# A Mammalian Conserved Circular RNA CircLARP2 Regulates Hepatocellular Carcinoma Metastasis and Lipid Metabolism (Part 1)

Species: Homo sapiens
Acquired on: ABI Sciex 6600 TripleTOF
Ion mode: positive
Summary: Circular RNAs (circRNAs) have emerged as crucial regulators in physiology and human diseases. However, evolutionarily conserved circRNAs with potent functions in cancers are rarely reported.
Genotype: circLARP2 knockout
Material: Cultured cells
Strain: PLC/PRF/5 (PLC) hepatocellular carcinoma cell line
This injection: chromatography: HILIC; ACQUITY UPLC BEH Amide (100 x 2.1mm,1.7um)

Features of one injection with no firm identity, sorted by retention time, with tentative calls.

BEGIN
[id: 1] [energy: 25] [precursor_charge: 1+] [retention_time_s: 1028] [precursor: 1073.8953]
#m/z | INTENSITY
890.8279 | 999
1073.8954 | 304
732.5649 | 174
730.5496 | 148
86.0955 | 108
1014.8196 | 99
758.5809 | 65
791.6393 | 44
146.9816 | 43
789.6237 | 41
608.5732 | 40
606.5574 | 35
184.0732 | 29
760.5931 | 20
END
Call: Ion formula probably C63H123N2NaO7P+. Another ion of the same compound would help confirm this.

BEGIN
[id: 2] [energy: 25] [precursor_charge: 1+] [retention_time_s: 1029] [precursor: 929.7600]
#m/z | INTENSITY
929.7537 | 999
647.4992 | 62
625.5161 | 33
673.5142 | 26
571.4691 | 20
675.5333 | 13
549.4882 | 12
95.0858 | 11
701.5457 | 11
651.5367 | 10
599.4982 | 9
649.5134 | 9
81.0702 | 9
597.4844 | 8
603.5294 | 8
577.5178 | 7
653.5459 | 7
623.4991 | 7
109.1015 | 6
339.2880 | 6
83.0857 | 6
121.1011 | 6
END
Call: Low-mass fragments fit 121.1011 C9H13+, 109.1015 C8H13+, 95.0858 C7H11+, 83.0857 C6H11+, 81.0702 C6H9+.

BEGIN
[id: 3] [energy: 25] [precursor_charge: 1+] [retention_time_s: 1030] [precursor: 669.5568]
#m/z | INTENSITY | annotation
669.5567 | 999 | C45H74NaO2+ (precursor)
301.2133 | 349 | C18H30NaO2+
369.3510 | 22 | C27H45+
147.1160 | 10 | 
161.1320 | 10 | 
109.1011 | 9 | 
135.1166 | 8 | 
END
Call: Tentatively the lipid CE 18:3 (C45H74O2, [M+Na]+).

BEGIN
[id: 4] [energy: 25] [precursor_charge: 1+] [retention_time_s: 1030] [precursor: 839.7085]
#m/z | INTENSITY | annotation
839.7077 | 999 | C52H96NaO6+ (precursor)
583.4678 | 35 | 
585.4846 | 31 | C36H66NaO4+
571.4700 | 31 | C35H64NaO4+
557.4526 | 25 | C34H62NaO4+
563.5024 | 24 | 
597.4826 | 20 | 
535.4730 | 19 | C34H63O4+
549.4877 | 18 | C35H65O4+
561.4843 | 16 | C34H66NaO4+
611.5034 | 14 | 
95.0859 | 12 | C7H11+
575.4984 | 12 | 
81.0704 | 9 | C6H9+
83.0859 | 8 | C6H11+
109.1015 | 7 | C8H13+
599.5022 | 7 | 
589.5171 | 6 | C36H70NaO4+
121.1010 | 6 | C9H13+
577.5167 | 6 | C35H70NaO4+
559.4675 | 6 | 
END
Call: Ion formula C52H96NaO6+; adduct and structure open.

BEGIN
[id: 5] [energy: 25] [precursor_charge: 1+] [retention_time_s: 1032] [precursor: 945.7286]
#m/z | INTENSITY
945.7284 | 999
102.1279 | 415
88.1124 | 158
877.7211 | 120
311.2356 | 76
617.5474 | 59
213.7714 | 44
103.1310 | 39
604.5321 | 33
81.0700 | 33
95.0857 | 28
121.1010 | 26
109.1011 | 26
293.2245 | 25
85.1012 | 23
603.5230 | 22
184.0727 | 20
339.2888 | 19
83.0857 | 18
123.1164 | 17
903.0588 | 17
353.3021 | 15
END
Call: Ion formula probably C59H102KO6+. Another ion of the same compound would help confirm this.

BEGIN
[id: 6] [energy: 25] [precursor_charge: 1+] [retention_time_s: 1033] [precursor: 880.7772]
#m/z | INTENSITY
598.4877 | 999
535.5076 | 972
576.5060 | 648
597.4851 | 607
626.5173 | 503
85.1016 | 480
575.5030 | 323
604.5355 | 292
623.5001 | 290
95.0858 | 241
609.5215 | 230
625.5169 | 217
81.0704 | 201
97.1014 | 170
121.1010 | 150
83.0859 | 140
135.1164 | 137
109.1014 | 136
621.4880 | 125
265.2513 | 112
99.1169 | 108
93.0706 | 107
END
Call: Low-mass fragments fit 121.1010 C9H13+, 109.1014 C8H13+, 99.1169 C7H15+, 97.1014 C7H13+, 95.0858 C7H11+, 85.1016 C6H13+, 83.0859 C6H11+, 81.0704 C6H9+.

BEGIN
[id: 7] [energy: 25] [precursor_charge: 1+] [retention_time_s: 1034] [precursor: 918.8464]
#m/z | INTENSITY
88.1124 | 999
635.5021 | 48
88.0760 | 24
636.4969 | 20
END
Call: Ion formula probably C58H112NO6+.

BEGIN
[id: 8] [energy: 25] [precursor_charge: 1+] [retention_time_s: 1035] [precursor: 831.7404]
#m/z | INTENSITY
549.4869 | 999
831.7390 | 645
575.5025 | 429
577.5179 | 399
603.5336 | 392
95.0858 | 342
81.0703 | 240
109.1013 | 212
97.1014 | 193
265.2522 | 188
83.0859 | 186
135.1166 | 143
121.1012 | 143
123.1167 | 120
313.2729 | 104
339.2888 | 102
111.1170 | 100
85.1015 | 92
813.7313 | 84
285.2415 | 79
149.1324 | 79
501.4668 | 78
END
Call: Low-mass fragments fit 149.1324 C11H17+, 135.1166 C10H15+, 123.1167 C9H15+, 121.1012 C9H13+, 111.1170 C8H15+, 109.1013 C8H13+, 97.1014 C7H13+, 95.0858 C7H11+, 85.1015 C6H13+, 83.0859 C6H11+, 81.0703 C6H9+.

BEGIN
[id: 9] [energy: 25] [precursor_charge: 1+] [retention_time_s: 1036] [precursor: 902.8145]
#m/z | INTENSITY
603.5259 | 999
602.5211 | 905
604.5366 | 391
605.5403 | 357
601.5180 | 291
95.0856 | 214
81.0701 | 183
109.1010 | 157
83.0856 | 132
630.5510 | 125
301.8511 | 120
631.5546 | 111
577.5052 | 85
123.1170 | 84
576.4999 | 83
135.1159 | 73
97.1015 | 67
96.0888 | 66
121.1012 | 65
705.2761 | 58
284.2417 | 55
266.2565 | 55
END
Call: Ion formula C57H108NO6+; adduct and structure open. This scan alone may not settle the call.

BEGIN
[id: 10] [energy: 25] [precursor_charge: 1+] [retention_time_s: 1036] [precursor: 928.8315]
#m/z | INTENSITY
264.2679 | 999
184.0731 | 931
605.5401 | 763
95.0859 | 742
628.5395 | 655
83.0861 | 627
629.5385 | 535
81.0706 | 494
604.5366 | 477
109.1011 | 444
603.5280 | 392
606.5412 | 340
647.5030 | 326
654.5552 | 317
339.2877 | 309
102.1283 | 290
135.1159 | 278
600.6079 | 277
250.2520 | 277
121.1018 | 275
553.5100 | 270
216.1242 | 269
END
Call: Low-mass fragments fit 109.1011 C8H13+, 102.1283 C6H16N+, 95.0859 C7H11+, 83.0861 C6H11+.

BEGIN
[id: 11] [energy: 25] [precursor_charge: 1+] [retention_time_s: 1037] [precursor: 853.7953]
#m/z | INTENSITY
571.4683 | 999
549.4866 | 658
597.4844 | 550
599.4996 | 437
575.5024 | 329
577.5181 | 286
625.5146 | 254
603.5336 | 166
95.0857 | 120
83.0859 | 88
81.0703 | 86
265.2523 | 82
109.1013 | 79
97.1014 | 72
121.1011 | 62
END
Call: Ion formula C52H105N2O6+; adduct and structure open. Another ion of the same compound would help confirm this. The spectrum may be mixed.

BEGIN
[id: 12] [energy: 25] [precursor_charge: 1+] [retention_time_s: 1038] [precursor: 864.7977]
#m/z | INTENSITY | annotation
564.5052 | 999 | 
565.5096 | 976 | 
197.0804 | 522 | C10H13O4+
81.0703 | 364 | C6H9+
95.0859 | 352 | C7H11+
605.5409 | 341 | 
577.5084 | 338 | C36H67NO4+•
604.5345 | 292 | 
563.5035 | 285 | C36H67O4+
593.5405 | 270 | 
109.1013 | 245 | C8H13+
83.0858 | 222 | C6H11+
576.5043 | 216 | 
97.1016 | 212 | C7H13+
592.5372 | 210 | 
135.1165 | 157 | C10H15+
121.1013 | 152 | C9H13+
184.0728 | 149 | C9H12O4+•
591.5295 | 142 | 
85.1016 | 140 | C6H13+
123.1168 | 129 | C9H15+
265.2528 | 129 | C18H33O+
END
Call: Ion formula probably C54H106NO6+.

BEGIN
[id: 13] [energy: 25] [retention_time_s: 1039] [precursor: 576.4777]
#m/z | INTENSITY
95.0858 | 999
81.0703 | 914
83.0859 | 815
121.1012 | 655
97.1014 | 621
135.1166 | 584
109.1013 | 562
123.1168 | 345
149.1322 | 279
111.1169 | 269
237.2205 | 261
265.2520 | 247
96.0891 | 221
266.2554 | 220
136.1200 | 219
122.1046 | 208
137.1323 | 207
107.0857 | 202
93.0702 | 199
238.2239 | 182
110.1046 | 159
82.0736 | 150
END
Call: Low-mass fragments fit 149.1322 C11H17+, 137.1323 C10H17+, 135.1166 C10H15+, 123.1168 C9H15+, 121.1012 C9H13+, 111.1169 C8H15+, 109.1013 C8H13+, 107.0857 C8H11+, 97.1014 C7H13+, 95.0858 C7H11+, 93.0702 C7H9+, 83.0859 C6H11+, 81.0703 C6H9+. Candidate ion formulas, none certain: C39H62NO2+ (77% of fragment height). The spectrum may be mixed.

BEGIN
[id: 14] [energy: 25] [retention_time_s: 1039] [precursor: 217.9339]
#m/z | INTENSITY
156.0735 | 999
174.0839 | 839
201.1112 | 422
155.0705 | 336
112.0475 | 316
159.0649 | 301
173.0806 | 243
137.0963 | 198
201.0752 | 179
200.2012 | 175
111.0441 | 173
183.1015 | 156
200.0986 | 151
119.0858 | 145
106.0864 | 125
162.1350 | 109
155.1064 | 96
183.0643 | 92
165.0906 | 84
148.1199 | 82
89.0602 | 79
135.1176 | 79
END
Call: No confident match or formula.

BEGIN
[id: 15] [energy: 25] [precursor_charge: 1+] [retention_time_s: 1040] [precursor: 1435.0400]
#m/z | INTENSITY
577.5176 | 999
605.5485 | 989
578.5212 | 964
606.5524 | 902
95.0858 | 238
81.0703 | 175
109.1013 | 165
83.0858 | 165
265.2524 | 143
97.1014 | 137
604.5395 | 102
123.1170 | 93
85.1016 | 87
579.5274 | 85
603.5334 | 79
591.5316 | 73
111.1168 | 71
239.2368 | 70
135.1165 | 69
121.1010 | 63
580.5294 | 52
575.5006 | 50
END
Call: Low-mass fragments fit 135.1165 C10H15+, 123.1170 C9H15+, 121.1010 C9H13+, 111.1168 C8H15+, 109.1013 C8H13+, 97.1014 C7H13+, 95.0858 C7H11+, 85.1016 C6H13+, 83.0858 C6H11+, 81.0703 C6H9+.

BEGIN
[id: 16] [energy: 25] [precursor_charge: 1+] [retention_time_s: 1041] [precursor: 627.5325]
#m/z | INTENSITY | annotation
627.5329 | 999 | C41H71O4+ (precursor)
95.0858 | 219 | C7H11+
81.0703 | 182 | C6H9+
121.1011 | 136 | C9H13+
109.1013 | 123 | C8H13+
135.1166 | 104 | C10H15+
93.0701 | 100 | C7H9+
83.0859 | 97 | C6H11+
107.0857 | 85 | C8H11+
97.1014 | 79 | C7H13+
123.1167 | 64 | C9H15+
265.2520 | 63 | C18H33O+
289.2521 | 60 | C20H33O+
163.1478 | 59 | C12H19+
149.1322 | 56 | C11H17+
79.0546 | 52 | C6H7+
339.2888 | 47 | C21H39O3+
345.2783 | 43 | C23H37O2+
133.1009 | 39 | C10H13+
111.1169 | 35 | C8H15+
119.0854 | 34 | C9H11+
105.0700 | 34 | C8H9+
END
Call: C41H71O4+; most likely C41H72O5 as [M+H-H2O]+. No structure assigned.

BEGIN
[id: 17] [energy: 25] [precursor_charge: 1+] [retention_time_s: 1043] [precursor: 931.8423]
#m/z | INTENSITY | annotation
649.5154 | 999 | C38H69N2O6+
627.5336 | 377 | 
625.5153 | 330 | C36H69N2O6+
603.5335 | 205 | C39H71O4+
675.5303 | 128 | 
95.0857 | 126 | C7H11+
623.5000 | 115 | C36H67N2O6+
651.5291 | 97 | C38H71N2O6+
599.4991 | 95 | C34H67N2O6+
81.0702 | 80 | C6H9+
265.2526 | 78 | C18H33O+
109.1011 | 74 | C8H13+
121.1010 | 67 | C9H13+
653.5459 | 64 | C38H73N2O6+
135.1164 | 60 | C10H15+
97.1013 | 54 | C7H13+
677.5477 | 54 | C40H73N2O6+
END
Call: Ion formula probably C58H111N2O6+. Another ion of the same compound would help confirm this. The spectrum may be mixed.

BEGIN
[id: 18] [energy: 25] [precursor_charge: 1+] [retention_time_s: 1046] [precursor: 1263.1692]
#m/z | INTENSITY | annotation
369.3507 | 999 | C27H45+
161.1322 | 82 | C12H17+
147.1165 | 65 | C11H15+
135.1166 | 55 | C10H15+
175.1478 | 38 | 
243.2102 | 38 | 
149.1323 | 32 | 
189.1636 | 30 | 
233.2260 | 29 | 
203.1791 | 27 | 
257.2258 | 26 | 
215.1793 | 23 | 
287.2725 | 23 | 
259.2409 | 23 | 
109.1012 | 23 | 
95.0858 | 22 | 
END
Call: Likely the lipid CE 16:1 (C43H74O2, [2M+NH4]+). Another ion of the same compound would help confirm this.

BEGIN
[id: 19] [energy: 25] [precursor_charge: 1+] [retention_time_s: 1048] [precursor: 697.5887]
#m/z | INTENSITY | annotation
697.5881 | 999 | C47H78NaO2+ (precursor)
329.2444 | 237 | C20H34NaO2+
369.3519 | 13 | C27H45+
161.1326 | 7 | 
109.1012 | 6 | 
135.1171 | 6 | 
95.0856 | 5 | 
END
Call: C47H78NaO2+; most likely C47H78O2 as [M+Na]+. No structure assigned. Likely class: Steroids and steroid derivatives.

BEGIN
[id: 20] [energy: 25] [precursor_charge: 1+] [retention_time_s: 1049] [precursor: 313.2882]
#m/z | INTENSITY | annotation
313.2885 | 999 | C23H37+ (precursor)
95.0858 | 92 | C7H11+
187.1479 | 81 | C14H19+
159.1165 | 75 | C12H15+
109.1013 | 72 | C8H13+
201.1634 | 69 | C15H21+
81.0703 | 63 | C6H9+
173.1322 | 56 | C13H17+
147.1166 | 52 | C11H15+
135.1167 | 51 | C10H15+
85.1016 | 46 | C6H13+
83.0860 | 41 | C6H11+
203.1791 | 41 | C15H23+
145.1010 | 40 | C11H13+
133.1011 | 39 | C10H13+
161.1321 | 39 | C12H17+
123.1169 | 38 | C9H15+
149.1322 | 38 | C11H17+
121.1012 | 38 | C9H13+
217.1949 | 36 | C16H25+
119.0856 | 31 | C9H11+
97.1014 | 31 | C7H13+
END
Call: Ion formula probably C23H37+. This scan alone may not settle the call.

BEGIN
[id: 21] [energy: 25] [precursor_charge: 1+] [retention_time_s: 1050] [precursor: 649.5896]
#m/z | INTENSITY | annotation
95.0858 | 999 | C7H11+
81.0703 | 898 | C6H9+
93.0702 | 653 | C7H9+
91.0546 | 647 | C7H7+
121.1012 | 584 | C9H13+
79.0547 | 558 | C6H7+
109.1014 | 514 | C8H13+
135.1167 | 505 | C10H15+
131.0854 | 490 | C10H11+
83.0859 | 481 | C6H11+
119.0855 | 429 | C9H11+
107.0857 | 425 | C8H11+
97.1014 | 388 | C7H13+
105.0701 | 380 | C8H9+
265.2520 | 360 | C18H33O+
117.0700 | 343 | C9H9+
339.2892 | 316 | 
145.1010 | 303 | C11H13+
133.1011 | 293 | C10H13+
123.1168 | 225 | C9H15+
149.1323 | 224 | C11H17+
159.1165 | 215 | C12H15+
END
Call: Ion formula probably C45H77O2+. This spectrum alone may not be enough to confirm it. The spectrum may be mixed.

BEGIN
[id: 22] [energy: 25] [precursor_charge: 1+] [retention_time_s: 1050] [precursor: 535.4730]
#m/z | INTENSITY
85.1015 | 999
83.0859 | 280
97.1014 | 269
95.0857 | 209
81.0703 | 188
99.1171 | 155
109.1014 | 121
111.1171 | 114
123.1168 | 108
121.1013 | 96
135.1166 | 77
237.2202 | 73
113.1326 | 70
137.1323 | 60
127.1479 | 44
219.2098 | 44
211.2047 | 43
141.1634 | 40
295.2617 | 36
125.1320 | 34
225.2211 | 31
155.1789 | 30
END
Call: Low-mass fragments fit 137.1323 C10H17+, 135.1166 C10H15+, 123.1168 C9H15+, 121.1013 C9H13+, 113.1326 C8H17+, 111.1171 C8H15+, 109.1014 C8H13+, 99.1171 C7H15+, 97.1014 C7H13+, 95.0857 C7H11+, 85.1015 C6H13+, 83.0859 C6H11+, 81.0703 C6H9+. The spectrum may be mixed.
